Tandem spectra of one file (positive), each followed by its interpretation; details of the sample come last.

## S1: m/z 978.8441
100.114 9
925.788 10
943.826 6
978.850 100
Best ion formula, uncertain: C63H112NO6+. This scan alone may not settle the call. RT = 10.1 min

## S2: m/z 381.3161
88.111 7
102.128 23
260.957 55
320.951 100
Fragments with one fitting formula: 102.128 C6H16N+, 88.111 C5H14N+. RT = 11.8 min

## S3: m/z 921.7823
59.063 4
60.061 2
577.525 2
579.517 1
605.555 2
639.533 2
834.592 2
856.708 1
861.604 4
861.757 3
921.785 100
The ion is C58H106NaO6+. This ion alone may not settle the call. RT = 10.8 min

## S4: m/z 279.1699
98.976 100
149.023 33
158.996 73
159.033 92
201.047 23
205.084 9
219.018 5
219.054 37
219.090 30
Best ion formula, uncertain: C15H23N2O3+. The call may need more than this one scan. Some main peaks are unassigned, so the spectrum may be mixed. RT = 11.4 min

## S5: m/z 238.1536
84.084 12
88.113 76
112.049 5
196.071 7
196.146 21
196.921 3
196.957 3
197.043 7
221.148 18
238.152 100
Candidate ion formulas, none certain: C12H20N3O2+ (39% of fragment height). Fragments with one fitting formula: 88.113 C5H14N+. RT = 11.7 min

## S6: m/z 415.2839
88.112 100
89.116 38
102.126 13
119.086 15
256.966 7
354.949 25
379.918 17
Fragments with one fitting formula: 119.086 C9H11+, 88.112 C5H14N+. RT = 13.7 min

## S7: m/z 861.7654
59.064 61
88.110 26
504.341 21
562.483 22 C35H64NO4+
563.501 73
564.510 44
575.492 92 C36H65NO4+•
576.508 44
590.520 78
601.528 11 C38H69N2O3+
602.525 57
676.615 100 C42H80N2O4+•
676.648 12
731.606 50 C45H81NO6+•
760.589 72
851.698 36
851.727 13
Best ion formula, uncertain: C53H101N2O6+. This ion alone may not settle the call. RT = 10.2 min

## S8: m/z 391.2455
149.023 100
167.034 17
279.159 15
Candidate ion formulas, none certain: C23H35O5+ (91% of fragment height). Top candidate: [M+H]+ of C23H34O5. Under C23H35O5+: assigned ions: 279.159 C16H23O4+, 167.034 C8H7O4+, 149.023 C8H5O3+. RT = 12.5 min

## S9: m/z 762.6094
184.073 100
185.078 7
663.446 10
Probably SM 36:2;O3, C41H81N2O7P, as [M+NH4]+. RT = 12.4 min

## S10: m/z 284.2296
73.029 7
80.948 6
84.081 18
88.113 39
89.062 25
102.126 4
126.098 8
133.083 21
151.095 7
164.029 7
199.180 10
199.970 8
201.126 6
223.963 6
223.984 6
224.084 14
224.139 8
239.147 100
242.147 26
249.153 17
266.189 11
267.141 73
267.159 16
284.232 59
Fragments with one fitting formula: 88.113 C5H14N+, 84.081 C5H10N+, 73.029 C3H5O2+. RT = 12.4 min

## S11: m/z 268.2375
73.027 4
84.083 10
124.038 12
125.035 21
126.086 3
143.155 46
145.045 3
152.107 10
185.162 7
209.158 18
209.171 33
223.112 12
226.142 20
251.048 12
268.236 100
Fragments with one fitting formula: 143.155 C8H19N2+. RT = 11.1 min

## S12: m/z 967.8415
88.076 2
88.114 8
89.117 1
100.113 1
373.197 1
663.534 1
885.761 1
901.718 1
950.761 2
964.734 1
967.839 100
Fragments with one fitting formula: 100.113 C6H14N+, 88.076 C4H10NO+. RT = 10.2 min

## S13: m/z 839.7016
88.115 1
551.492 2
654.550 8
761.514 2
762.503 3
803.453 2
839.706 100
Best ion formula, uncertain: C52H96NaO6+. This ion alone may not settle the call. RT = 10.3 min

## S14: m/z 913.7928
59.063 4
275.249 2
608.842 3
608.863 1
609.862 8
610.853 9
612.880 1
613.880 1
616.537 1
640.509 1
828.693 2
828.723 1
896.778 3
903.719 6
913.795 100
The ion is C57H105N2O6+. This ion alone may not settle the call. RT = 10.2 min

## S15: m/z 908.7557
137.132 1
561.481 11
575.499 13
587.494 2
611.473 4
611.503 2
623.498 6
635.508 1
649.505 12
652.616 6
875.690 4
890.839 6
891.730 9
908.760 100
Best ion formula, uncertain: C58H100NO6+. What was isolated is the M+2 isotope of that ion. RT = 10.0 min

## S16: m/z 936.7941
591.518 8 C37H69NO4+•
591.545 11 C42H71O+
603.553 2
612.883 13
613.897 2
637.513 3
649.505 4
649.531 5 C39H71NO6+•
853.738 8 C59H97O3+
854.722 47 C54H96NO6+
919.751 3
936.796 100 C60H106NO6+ (precursor)
Best ion formula, uncertain: C60H106NO6+. Class: Glycerolipids. This scan alone may not settle the call. RT = 10.3 min

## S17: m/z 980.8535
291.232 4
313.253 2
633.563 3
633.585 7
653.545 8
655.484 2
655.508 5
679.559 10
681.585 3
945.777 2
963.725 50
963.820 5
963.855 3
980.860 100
Best ion formula, uncertain: C63H112NO6+. What was isolated is the M+2 isotope of that ion. RT = 10.8 min

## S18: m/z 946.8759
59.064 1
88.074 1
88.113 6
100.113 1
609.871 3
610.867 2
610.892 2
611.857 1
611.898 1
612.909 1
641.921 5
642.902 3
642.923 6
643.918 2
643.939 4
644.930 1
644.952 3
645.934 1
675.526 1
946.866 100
Fragments with one fitting formula: 100.113 C6H14N+, 88.113 C5H14N+. RT = 10.6 min

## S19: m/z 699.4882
120.965 1
447.249 1
579.533 14 C35H72NaO4+
601.515 21 C37H70NaO4+
639.166 1
639.314 1
639.339 1
699.489 100 C37H73NaO8P+ (precursor)
Ion C37H73NaO8P+, likely [M+Na]+ of C37H73O8P; structure open. Class: Glycerophospholipids. This scan alone may not settle the call. RT = 12.5 min

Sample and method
Organism or sample type: Rattus norvegicus
Sample metadata: strain: low capacity runner (LCR); material: isolated skeletal muscle mitochondria (gastrocnemius); treatment: rest (no exercise); method: positive mode
Project: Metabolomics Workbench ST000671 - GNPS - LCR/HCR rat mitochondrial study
Keywords: Metabolomics Workbench, ST000671, MS analysis
